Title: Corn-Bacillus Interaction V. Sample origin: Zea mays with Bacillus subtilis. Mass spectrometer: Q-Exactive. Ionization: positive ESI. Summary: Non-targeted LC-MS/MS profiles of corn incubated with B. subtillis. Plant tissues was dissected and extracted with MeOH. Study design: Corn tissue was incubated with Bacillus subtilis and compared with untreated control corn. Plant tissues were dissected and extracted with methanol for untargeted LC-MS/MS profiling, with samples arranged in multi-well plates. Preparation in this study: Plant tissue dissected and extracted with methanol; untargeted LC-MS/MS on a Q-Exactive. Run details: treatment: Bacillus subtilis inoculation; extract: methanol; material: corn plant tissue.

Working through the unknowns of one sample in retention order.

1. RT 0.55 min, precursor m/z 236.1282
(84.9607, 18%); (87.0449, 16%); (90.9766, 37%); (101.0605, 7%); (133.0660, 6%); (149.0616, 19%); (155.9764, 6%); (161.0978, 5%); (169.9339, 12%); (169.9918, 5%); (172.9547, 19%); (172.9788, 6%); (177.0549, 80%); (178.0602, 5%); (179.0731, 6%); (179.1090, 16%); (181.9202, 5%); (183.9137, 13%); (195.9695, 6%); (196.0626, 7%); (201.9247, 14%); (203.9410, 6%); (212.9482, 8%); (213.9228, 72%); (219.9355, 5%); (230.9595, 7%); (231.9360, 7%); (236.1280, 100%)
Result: Ion formula probably C13H18NO3+. The call may need more than this one scan.

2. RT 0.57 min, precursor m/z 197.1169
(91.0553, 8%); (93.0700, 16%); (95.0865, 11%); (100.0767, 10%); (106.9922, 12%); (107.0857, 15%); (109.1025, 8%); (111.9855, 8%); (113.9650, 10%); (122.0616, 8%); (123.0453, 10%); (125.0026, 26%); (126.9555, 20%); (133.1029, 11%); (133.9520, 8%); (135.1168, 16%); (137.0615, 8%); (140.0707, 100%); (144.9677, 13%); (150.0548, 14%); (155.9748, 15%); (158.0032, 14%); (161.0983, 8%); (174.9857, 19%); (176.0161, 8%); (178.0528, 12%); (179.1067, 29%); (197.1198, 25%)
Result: Ion formula probably C11H17O3+. Much of the strong signal is not assigned to this ion.

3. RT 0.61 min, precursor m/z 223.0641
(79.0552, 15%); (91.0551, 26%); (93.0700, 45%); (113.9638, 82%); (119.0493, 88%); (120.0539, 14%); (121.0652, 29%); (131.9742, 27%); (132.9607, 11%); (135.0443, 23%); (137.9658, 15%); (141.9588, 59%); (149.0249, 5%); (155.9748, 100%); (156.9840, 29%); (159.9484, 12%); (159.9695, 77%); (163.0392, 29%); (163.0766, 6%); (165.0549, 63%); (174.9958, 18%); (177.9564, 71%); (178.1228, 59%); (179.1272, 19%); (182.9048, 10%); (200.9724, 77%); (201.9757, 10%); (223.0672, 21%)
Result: Likely inorganic or metal-containing ion. A better scan would help confirm this. Confidence 0.78.

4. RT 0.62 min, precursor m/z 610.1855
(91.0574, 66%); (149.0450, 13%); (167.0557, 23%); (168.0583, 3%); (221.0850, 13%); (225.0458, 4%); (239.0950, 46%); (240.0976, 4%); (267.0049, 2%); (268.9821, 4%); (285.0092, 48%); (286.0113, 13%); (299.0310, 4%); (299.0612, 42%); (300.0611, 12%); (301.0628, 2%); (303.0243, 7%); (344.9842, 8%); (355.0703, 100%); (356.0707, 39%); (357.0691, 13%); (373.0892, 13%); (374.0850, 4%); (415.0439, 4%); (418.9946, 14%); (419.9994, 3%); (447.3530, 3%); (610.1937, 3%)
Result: Likely siloxane background ion. Confidence 0.95.

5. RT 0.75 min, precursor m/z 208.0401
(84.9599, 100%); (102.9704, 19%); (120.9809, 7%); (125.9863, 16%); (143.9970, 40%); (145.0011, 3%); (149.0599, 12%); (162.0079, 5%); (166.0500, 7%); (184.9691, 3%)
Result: Likely calcium adduct ion: CaC7H10N3O2+. Confidence 0.80.

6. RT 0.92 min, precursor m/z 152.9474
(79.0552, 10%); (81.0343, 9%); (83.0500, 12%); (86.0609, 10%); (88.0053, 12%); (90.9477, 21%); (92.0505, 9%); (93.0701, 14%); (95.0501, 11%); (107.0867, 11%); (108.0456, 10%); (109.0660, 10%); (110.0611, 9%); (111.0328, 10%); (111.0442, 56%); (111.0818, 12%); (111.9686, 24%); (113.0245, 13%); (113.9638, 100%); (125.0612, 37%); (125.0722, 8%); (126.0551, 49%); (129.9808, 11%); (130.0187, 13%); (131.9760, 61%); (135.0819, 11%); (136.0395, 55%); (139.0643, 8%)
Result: No annotation.

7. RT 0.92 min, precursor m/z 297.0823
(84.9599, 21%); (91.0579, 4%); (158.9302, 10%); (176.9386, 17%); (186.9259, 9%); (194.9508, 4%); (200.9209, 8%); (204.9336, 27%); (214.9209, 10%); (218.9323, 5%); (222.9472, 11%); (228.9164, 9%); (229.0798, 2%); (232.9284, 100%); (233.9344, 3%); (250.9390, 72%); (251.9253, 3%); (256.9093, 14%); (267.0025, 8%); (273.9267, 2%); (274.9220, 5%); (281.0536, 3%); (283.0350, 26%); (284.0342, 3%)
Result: Likely iron adduct ion: FeC10H25O4S+. Confidence 0.56.

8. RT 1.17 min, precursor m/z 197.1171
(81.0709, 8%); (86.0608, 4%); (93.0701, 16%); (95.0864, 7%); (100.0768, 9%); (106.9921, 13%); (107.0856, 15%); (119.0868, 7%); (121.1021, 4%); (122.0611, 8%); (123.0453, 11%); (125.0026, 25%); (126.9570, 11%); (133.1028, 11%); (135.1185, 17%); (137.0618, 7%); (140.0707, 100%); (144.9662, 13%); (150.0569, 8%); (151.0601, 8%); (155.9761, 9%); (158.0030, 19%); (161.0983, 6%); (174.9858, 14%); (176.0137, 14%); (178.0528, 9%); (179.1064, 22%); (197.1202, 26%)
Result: Ion formula probably C11H17O3+. Much of the strong signal is not assigned to this ion.
